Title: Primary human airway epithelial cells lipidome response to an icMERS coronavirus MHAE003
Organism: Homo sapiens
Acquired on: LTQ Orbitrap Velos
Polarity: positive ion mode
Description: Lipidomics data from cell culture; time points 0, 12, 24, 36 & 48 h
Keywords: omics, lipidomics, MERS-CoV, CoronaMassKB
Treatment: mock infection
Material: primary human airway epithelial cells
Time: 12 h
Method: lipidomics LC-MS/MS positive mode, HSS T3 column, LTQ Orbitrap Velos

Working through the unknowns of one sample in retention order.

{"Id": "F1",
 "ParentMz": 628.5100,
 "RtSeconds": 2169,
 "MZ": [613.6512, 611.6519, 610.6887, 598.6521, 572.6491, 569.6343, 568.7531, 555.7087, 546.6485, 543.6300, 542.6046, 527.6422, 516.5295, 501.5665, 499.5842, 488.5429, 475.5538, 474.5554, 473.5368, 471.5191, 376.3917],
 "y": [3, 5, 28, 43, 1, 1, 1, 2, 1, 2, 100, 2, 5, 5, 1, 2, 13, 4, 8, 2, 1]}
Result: Likely inorganic or metal-containing ion. Estimated probability 0.65.

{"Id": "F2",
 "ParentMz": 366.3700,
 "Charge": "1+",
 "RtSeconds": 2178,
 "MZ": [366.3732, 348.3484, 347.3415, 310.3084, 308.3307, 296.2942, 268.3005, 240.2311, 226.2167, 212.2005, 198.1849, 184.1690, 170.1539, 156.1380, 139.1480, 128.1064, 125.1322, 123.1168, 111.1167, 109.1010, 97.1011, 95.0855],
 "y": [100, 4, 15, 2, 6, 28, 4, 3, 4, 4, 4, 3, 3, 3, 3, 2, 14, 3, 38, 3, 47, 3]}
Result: Fragments with one fitting formula: 139.1480 C10H19+, 125.1322 C9H17+, 123.1168 C9H15+, 111.1167 C8H15+, 109.1010 C8H13+, 97.1011 C7H13+, 95.0855 C7H11+. Candidate ion formulas, none certain: C24H48NO+, score 0.40. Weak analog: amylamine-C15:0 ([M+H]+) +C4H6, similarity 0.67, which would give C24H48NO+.

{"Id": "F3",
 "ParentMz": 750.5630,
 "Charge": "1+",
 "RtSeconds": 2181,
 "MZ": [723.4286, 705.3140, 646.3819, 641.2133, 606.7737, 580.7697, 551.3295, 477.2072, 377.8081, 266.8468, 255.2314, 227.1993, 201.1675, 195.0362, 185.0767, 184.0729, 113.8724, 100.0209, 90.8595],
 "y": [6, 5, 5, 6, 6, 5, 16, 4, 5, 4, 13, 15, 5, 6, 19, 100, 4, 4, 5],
 "ann": ["", "", "", "", "", "", "", "", "", "", "C16H31O2+", "C14H27O2+", "", "", "", "C5H15NO4P+", "", "", ""]}
Result: Best ion formula, uncertain: C40H81NO9P+. Class: Glycerophospholipids. Estimated probability 0.87.
